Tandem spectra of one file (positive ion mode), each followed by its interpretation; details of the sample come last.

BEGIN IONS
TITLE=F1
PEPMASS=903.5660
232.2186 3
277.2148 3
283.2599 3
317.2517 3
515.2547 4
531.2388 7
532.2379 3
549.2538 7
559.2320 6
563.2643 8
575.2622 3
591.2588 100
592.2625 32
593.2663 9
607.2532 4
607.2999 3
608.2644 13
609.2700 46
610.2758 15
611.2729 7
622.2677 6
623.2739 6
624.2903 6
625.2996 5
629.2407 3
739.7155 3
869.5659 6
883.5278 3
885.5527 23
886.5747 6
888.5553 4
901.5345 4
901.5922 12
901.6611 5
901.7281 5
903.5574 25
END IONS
Best ion formula, uncertain: C55H75N4O7+. This scan alone may not settle the call. Retention 11.0 min.
Peak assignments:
  559.2320 = C34H31N4O4+
  563.2643 = C34H35N4O4+
  591.2588 = C35H35N4O5+
  607.2532 = C35H35N4O6+
  608.2644 = C37H38NO7+
  609.2700 = C35H37N4O6+
  623.2739 = C37H39N2O7+
  625.2996 = C36H41N4O6+
  885.5527 = C55H73N4O6+ (loss of H2O)
  903.5574 = C55H75N4O7+ (precursor)

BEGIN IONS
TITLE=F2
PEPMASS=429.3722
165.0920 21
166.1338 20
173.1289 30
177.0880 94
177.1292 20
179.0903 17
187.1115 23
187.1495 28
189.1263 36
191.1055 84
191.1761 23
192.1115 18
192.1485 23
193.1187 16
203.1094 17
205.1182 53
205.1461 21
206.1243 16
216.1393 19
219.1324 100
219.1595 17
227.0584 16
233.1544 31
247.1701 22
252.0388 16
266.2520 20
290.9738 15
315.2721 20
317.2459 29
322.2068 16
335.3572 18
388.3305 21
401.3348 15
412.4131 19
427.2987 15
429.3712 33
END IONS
Best ion formula, uncertain: C29H49O2+. Some main peaks are unassigned, so the spectrum may be mixed. Retention 10.6 min.

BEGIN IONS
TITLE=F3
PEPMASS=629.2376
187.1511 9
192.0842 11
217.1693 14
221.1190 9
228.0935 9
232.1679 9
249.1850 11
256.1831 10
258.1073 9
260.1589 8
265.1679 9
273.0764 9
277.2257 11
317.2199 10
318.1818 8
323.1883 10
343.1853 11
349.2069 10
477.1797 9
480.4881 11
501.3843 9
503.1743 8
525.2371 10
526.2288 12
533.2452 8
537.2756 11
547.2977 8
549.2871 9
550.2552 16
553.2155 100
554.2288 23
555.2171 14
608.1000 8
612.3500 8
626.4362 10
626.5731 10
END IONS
Best ion formula, uncertain: C35H34N4NaO6+. This scan alone may not settle the call. Retention 7.7 min.

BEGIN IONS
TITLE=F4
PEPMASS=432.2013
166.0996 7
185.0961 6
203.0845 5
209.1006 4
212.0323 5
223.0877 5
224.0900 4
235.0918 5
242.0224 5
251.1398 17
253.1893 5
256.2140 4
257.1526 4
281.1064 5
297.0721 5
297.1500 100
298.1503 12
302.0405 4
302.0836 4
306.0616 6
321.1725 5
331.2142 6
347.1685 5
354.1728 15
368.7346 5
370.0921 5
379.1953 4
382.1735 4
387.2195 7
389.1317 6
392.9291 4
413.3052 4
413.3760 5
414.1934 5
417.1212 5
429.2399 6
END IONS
Best ion formula, uncertain: C23H30NO7+. Retention 4.5 min.
Peak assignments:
  185.0961 = C13H13O+
  203.0845 = C16H11+
  257.1526 = C17H21O2+ (loss of C6H9NO5)
  297.1500 = C22H19N+•
  306.0616 = C14H12NO7+ (loss of C9H18)

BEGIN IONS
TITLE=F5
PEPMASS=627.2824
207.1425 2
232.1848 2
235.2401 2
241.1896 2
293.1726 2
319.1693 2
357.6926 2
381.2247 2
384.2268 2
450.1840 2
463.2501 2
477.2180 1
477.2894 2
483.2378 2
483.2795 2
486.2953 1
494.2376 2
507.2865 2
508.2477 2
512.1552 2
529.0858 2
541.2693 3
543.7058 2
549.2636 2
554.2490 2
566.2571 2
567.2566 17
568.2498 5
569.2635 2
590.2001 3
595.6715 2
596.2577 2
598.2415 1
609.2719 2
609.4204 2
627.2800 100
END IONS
Best ion formula, uncertain: C35H39N4O7+. This scan alone may not settle the call. Retention 6.0 min.

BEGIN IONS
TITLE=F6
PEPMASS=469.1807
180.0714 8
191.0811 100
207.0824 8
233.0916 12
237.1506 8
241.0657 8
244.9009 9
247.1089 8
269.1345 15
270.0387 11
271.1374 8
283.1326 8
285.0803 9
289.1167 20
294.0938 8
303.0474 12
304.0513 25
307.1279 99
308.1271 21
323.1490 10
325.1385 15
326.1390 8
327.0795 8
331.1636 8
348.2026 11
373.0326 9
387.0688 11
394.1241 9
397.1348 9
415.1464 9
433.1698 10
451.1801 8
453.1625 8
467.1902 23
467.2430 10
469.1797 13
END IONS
Losses from the precursor: C6H10O5 to 307.1279, C6H12O6 to 289.1167. Retention 3.3 min.

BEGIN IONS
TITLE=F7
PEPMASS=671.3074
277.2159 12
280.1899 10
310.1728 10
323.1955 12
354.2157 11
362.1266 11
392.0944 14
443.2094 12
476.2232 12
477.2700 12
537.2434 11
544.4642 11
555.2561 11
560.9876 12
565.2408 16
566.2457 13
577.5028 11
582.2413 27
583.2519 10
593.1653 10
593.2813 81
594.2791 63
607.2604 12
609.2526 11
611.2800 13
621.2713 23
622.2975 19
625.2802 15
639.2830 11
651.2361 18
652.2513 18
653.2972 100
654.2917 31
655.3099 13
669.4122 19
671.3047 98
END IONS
Best ion formula, uncertain: C37H43N4O8+. Retention 7.1 min.

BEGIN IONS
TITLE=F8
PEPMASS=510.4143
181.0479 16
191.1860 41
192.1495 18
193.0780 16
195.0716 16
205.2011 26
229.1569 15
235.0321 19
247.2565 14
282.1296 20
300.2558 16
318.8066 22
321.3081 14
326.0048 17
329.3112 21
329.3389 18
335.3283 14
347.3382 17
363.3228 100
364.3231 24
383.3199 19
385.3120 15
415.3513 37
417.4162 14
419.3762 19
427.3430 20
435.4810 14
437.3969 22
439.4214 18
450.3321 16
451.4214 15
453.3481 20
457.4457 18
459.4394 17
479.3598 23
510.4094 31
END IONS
Best ion formula, uncertain: C30H56NO5+. Another ion of the same compound would help confirm this. Retention 9.6 min.

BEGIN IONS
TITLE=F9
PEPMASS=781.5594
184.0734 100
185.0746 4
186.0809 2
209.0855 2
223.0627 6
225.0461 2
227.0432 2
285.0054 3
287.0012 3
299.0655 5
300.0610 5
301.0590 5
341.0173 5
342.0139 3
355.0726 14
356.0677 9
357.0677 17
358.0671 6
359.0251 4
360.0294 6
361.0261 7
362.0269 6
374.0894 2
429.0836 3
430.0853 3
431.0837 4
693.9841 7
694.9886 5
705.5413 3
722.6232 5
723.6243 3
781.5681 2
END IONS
Best ion formula, uncertain: C44H79NO8P+. What was isolated is the M+1 isotope of that ion. Retention 10.0 min.

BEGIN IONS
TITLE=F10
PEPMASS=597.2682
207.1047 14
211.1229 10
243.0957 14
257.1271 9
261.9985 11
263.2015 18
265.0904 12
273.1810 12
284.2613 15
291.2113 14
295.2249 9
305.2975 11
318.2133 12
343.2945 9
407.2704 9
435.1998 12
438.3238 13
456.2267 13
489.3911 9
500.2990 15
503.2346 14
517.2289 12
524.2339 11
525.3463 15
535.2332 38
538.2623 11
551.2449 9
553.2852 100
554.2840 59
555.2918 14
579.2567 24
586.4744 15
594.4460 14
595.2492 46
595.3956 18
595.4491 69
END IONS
Best ion formula, uncertain: C34H37N4O6+. This scan alone may not settle the call. Retention 7.7 min.

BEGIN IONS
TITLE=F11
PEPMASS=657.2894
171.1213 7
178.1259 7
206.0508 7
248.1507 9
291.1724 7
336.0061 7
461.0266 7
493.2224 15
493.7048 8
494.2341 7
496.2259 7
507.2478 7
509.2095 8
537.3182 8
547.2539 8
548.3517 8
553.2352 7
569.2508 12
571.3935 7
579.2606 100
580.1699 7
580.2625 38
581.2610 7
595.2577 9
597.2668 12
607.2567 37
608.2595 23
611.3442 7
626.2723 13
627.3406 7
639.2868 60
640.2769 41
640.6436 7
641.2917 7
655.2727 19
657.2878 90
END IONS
Best ion formula, uncertain: C35H45O12+. Retention 6.3 min.

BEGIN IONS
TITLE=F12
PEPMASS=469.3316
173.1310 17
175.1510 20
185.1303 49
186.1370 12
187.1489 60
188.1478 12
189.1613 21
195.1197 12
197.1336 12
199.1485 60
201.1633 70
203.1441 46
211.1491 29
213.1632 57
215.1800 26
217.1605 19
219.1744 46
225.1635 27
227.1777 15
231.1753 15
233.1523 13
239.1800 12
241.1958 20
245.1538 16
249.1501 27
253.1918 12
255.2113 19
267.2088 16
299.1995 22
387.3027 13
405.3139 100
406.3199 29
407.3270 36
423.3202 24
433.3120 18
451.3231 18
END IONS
The ion is C30H45O4+. This scan alone may not settle the call. Retention 4.9 min.
Peak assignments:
  187.1489 = C14H19+
  199.1485 = C15H19+
  201.1633 = C15H21+
  213.1632 = C16H21+
  215.1800 = C16H23+
  219.1744 = C15H23O+
  225.1635 = C17H21+
  231.1753 = C16H23O+
  233.1523 = C15H21O2+
  239.1800 = C18H23+
  241.1958 = C18H25+
  245.1538 = C16H21O2+
  255.2113 = C19H27+
  299.1995 = C20H27O2+ (loss of C10H18O2)
  387.3027 = C29H39+ (loss of CH6O4)
  405.3139 = C29H41O+ (loss of CH2O2 + H2O)

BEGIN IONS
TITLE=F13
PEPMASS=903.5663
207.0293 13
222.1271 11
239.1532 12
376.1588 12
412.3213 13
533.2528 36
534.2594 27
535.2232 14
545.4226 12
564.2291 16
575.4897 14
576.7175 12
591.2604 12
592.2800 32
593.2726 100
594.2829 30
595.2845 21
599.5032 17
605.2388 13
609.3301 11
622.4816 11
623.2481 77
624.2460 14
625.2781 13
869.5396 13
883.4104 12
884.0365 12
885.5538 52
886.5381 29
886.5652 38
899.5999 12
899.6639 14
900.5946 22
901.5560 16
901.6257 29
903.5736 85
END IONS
Losses from the precursor: NH3 to 886.5381, H2O to 885.5538. Retention 10.2 min.

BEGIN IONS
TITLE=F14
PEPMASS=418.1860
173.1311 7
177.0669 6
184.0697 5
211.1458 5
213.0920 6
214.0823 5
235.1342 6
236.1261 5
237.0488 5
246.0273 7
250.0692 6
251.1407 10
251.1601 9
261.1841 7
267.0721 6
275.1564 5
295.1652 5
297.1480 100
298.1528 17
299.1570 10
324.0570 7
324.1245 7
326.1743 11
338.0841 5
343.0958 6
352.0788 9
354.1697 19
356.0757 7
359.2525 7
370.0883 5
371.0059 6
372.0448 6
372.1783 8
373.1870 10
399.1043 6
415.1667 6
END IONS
Best ion formula, uncertain: C22H28NO7+. Retention 4.2 min.
Peak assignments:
  261.1841 = C17H25O2+ (loss of C5H3NO5)
  297.1480 = C19H21O3+ (loss of C3H7NO4)
  326.1743 = C20H24NO3+ (loss of C2H4O4)
  354.1697 = C21H24NO4+ (loss of CH2O2 + H2O)
  373.1870 = C21H27NO5+•

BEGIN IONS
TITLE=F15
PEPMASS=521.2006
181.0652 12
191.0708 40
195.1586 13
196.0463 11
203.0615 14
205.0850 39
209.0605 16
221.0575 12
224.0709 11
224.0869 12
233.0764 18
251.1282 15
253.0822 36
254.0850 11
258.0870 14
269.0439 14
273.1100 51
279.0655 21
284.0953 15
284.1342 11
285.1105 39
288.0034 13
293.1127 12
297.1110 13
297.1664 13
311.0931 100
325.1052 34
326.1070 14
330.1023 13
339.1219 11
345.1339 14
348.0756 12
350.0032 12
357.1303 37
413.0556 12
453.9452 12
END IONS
Candidate ion formulas, none certain: C20H34N4O10P+, score 0.11. Retention 3.4 min.

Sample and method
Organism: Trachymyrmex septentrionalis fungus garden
Acquired on: maXis
Extract: dichloromethane/methanol
Material: fungus garden
Method: C18 reversed phase, ESI, maXis Q-TOF
Project: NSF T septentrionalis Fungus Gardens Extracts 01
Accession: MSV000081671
